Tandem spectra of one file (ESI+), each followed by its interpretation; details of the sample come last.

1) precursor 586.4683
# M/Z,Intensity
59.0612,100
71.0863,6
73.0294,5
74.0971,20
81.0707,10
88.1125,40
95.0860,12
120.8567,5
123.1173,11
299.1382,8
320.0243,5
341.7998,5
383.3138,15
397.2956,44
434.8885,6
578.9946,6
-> The ion is C33H64NO7+. Class: Glycerolipids. This scan alone may not settle the call. Retention time: 4.4 min.

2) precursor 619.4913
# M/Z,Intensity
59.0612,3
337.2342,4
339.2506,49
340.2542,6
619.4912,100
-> Ion formula probably C36H68NaO6+. Retention time: 4.4 min.

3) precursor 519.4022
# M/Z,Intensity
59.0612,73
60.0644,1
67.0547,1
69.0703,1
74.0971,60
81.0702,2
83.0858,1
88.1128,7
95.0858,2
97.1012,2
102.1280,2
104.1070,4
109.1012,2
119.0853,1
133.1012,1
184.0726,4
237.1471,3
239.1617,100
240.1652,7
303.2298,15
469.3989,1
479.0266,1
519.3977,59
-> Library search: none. No formula scored well. Small ions: 88.1128 C5H14N+, 74.0971 C4H12N+, 59.0612 C2H7N2+. Retention time: 4.4 min.

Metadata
Organism or sample type: Homo sapiens
Material: plasma
Extract: chloroform/methanol (2:1)
Dataset: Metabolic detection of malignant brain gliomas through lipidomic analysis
Keywords: Malignant brain gliomas, Lipidomics
